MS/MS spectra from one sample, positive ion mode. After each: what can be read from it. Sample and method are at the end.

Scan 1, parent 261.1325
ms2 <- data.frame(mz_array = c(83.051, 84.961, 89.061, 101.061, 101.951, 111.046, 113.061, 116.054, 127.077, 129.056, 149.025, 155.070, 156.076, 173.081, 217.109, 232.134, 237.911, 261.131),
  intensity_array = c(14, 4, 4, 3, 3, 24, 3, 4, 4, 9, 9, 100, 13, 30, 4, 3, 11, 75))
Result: Likely magnesium adduct ion: MgC12H19N3O2+. Estimated probability 0.65. Observed at 0.9 min.

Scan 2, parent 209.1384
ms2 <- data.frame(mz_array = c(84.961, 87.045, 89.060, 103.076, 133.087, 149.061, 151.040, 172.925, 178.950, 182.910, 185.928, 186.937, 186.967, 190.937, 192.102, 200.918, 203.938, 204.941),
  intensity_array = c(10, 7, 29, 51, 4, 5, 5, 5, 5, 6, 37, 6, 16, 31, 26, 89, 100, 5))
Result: Ion formula C9H21O5+; adduct and structure open. Much of the strong signal is not assigned to this ion. Observed at 0.9 min.

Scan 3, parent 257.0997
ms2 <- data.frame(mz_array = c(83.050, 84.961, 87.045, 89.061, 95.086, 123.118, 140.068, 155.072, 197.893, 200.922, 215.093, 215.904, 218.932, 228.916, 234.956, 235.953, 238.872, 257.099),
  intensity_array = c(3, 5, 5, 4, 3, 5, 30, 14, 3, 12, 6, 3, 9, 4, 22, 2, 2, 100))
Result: Ion formula C10H18NaO6+; adduct and structure open. This ion alone may not settle the call. Observed at 0.9 min.

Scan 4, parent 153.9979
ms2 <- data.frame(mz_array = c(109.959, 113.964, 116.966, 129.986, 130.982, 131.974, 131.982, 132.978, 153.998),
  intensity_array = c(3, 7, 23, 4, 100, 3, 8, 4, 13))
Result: Reads as inorganic or metal-containing ion. Estimated probability 0.80. Observed at 0.9 min.

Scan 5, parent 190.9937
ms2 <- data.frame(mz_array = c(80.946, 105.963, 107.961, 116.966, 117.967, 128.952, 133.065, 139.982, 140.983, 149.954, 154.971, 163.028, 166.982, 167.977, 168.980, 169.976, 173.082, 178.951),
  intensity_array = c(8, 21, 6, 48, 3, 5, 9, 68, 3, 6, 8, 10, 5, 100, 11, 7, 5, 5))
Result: Reads as inorganic or metal-containing ion. Estimated probability 0.80. Observed at 0.9 min.

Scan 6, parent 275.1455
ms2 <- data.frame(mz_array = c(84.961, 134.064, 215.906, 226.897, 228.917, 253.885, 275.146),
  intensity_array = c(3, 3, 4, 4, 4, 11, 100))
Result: Tentative composition C11H24NaO6+. This ion alone may not settle the call. Observed at 0.9 min.

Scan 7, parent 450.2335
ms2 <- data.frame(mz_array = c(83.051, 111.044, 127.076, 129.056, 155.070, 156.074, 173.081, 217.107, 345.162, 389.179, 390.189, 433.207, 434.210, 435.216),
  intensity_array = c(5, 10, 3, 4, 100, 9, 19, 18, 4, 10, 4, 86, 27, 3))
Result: [M+NH4]+ of C20H32O10, probably 1,4,7,14,17,20-hexaoxacyclohexacosane-8,13,21,26-tetrone, O=C1CCCCC(=O)OCCOCCOC(=O)CCCCC(=O)OCCOCCO1. Likely class: Carboxylic acids and derivatives. Estimated probability 0.74. Observed at 0.9 min.
Ranked candidates for C20H32O10 [M+NH4]+: 74% 1,4,7,14,17,20-hexaoxacyclohexacosane-8,13,21,26-tetrone, O=C1CCCCC(=O)OCCOCCOC(=O)CCCCC(=O)OCCOCCO1; 26% none of these
Assigned peaks: m/z 83.051 C5H7O+; m/z 111.044 C6H7O2+; m/z 129.056 C6H9O3+; m/z 155.070 C8H11O3+; m/z 173.081 C8H13O4+; m/z 217.107 C10H17O5+; m/z 389.179 C18H29O9+ loss of C2H7NO; m/z 433.207 C20H33O10+ loss of NH3

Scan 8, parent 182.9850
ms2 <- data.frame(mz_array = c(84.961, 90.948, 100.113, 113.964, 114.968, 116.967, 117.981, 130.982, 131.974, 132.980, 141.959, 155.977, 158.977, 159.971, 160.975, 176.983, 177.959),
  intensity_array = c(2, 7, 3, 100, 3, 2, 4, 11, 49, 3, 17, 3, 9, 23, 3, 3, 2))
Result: Reads as inorganic or metal-containing ion. Estimated probability 0.80. Observed at 0.9 min.

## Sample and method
Species: Homo sapiens
Mass spectrometer: Q Exactive
Study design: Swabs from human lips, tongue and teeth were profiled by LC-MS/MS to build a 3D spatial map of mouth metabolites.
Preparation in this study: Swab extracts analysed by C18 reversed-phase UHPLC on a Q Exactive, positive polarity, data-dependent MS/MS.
Method: C18 RP-UHPLC, Q Exactive, positive mode
Material: mouth swab
Study: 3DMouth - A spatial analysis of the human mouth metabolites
Tags: Human, Swab, Mouth, Teeth
Repository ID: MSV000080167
